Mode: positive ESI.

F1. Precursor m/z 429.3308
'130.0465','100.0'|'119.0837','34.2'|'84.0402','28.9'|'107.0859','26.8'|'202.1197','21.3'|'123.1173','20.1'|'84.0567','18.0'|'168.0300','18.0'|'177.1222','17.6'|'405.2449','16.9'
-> By mass alone: 123.1173 C9H15+, 107.0859 C8H11+. Formula: undetermined. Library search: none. Eluted at 6.3 min.

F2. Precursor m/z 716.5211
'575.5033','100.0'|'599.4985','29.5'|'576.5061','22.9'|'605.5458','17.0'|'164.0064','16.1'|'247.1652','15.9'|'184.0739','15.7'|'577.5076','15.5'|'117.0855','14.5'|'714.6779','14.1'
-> Ion formula probably C39H75NO8P+. A better scan would help confirm this. Eluted at 12.4 min.

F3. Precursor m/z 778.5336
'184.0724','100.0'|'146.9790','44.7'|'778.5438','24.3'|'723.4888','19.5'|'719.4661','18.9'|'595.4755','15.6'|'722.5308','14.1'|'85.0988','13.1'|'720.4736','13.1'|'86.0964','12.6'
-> A weak lead: PC 36:6, C44H76NO8P, [M+H]+. Eluted at 9.7 min.
Peaks:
  m/z 86.0964 C5H12N+
  m/z 719.4661 C41H68O8P+ (loss of C3H9N)
  m/z 723.4888 C41H72O8P+ (loss of C3H5N)
  m/z 778.5438 C44H77NO8P+ (precursor)

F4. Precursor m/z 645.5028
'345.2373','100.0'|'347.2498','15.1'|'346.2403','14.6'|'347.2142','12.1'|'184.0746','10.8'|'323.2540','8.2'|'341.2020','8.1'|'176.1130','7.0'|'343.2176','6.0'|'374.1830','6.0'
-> Candidate ion formulas, none certain: C35H69N2O8+, score 0.11. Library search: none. Eluted at 7.6 min.

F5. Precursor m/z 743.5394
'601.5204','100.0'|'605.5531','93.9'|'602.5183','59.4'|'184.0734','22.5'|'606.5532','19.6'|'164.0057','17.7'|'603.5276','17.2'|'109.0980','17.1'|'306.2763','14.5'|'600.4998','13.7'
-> Ion formula probably C41H77NO8P+. What was isolated is the M+1 isotope of that ion. Eluted at 13.2 min.

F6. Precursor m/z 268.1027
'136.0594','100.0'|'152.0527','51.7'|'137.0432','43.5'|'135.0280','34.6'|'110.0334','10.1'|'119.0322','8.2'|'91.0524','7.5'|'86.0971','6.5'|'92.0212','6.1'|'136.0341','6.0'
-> Likely Adenosine, Nc1ncnc2c1ncn2C1OC(CO)C(O)C1O (C10H13N5O4, [M+H]+). Class: Purine nucleosides. Eluted at 0.4 min.
Peaks:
  m/z 110.0334 C4H4N3O+
  m/z 136.0594 C4H10NO4+
Chance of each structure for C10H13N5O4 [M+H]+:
  0.75 Adenosine, Nc1ncnc2c1ncn2C1OC(CO)C(O)C1O
  0.25 not listed

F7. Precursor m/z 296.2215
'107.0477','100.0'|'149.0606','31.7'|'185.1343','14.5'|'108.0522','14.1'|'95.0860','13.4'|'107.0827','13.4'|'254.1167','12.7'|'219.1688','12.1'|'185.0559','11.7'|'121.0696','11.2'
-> Ion formula probably C17H30NO3+. Eluted at 6.5 min.
Peaks:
  m/z 95.0860 C7H11+
  m/z 107.0477 C7H7O+
  m/z 149.0606 C9H9O2+

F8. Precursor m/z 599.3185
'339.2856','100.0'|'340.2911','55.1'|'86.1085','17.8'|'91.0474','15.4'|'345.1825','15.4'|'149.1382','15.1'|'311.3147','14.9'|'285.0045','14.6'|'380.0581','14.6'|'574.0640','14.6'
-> A weak lead: LPI 18:1, C27H51O12P, [M+H]+. Eluted at 6.7 min.

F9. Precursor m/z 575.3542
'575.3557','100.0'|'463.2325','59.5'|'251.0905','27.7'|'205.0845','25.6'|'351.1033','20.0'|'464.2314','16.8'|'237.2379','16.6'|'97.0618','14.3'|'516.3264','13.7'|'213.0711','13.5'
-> Formula: undetermined. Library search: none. Eluted at 9.3 min.

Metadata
Study organism: Homo sapiens
MS platform: maXis
Preparation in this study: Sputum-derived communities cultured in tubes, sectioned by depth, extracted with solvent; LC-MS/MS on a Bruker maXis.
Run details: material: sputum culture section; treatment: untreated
Data set: 3D WinCF Tubes
Keywords: cystic fibrosis
Repository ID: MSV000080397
